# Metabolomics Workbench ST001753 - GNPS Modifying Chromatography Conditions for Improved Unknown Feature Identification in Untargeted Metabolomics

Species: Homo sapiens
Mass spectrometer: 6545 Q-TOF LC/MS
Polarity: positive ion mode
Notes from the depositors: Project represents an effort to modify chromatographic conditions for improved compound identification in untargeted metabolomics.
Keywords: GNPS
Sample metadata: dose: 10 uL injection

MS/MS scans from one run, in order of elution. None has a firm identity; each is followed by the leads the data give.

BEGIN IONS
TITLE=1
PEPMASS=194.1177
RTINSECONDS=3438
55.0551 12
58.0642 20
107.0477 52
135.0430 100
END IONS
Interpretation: Likely formula C11H15NO2 ([M+H]+, ion C11H16NO2+). This scan alone may not settle the call.
Ranked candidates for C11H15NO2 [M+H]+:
- Butyl 4-aminobenzoate, CCCCOC(=O)c1ccc(N)cc1, p=0.28
- 1,3-Benzodioxolylbutanamine, CCC(N)Cc1ccc2c(c1)OCO2, p=0.03
- something else, p=0.69
Annotated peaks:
- 135.0430 C8H7O2+ loss of C3H9N
- 58.0642 C3H8N+
- 55.0551 C4H7+

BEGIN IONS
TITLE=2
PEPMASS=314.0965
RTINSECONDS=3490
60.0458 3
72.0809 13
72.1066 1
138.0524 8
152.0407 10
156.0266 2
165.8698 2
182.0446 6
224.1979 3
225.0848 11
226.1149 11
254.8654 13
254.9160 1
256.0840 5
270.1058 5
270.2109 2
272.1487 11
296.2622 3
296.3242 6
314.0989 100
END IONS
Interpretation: Precursor loses CO2 to 270.1058. Fragments with one fitting formula: 72.0809 C4H10N+. Formula: undetermined. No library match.

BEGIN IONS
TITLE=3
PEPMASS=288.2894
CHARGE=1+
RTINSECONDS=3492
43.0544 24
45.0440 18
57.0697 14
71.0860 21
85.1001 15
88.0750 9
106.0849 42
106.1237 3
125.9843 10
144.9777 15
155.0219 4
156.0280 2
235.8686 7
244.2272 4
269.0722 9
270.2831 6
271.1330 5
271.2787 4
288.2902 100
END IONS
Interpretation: The ion is C17H38NO2+.

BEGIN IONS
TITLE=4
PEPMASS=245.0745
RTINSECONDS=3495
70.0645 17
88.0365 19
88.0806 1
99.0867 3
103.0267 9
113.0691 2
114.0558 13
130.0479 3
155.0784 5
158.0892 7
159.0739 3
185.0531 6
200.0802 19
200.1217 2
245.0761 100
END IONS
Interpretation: Precursor loses C2H4O2 to 185.0531, C3H2O3 to 159.0739. Fragments with one fitting formula: 70.0645 C4H8N+. Often a marker: 70.0645 (proline immonium); isomers are possible. Formula: undetermined. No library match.

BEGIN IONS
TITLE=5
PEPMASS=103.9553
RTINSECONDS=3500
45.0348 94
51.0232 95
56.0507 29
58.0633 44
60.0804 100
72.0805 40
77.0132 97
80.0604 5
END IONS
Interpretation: Formula: undetermined. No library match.

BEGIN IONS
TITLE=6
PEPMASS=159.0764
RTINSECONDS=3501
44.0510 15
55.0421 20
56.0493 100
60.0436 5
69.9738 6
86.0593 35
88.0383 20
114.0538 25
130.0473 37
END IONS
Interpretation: Likely formula C6H10N2O3 ([M+H]+, ion C6H11N2O3+). This scan alone may not settle the call.
Annotated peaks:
- 88.0383 C3H6NO2+ loss of C3H5NO
- 86.0593 C4H8NO+ loss of C2H3NO2
- 60.0436 C2H6NO+ loss of C4H5NO2
- 56.0493 C3H6N+

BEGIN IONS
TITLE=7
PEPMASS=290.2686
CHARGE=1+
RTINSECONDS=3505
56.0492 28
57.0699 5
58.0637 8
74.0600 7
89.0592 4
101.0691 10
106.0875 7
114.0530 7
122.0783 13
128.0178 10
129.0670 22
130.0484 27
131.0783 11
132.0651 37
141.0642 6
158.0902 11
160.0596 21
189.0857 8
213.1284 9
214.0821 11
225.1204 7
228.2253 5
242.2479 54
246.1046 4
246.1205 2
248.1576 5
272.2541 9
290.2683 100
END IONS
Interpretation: Tentative composition C16H36NO3+.

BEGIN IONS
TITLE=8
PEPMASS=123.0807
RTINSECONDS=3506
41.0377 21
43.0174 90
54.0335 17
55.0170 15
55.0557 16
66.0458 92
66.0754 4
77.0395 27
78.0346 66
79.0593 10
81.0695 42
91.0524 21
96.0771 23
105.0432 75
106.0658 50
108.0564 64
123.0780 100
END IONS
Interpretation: Precursor loses C2H2O to 81.0695, C2H6O to 77.0395, C5H8 to 55.0170. Fragments with one fitting formula: 81.0695 C6H9+, 54.0335 C3H4N+, 43.0174 C2H3O+. Formula: undetermined. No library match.
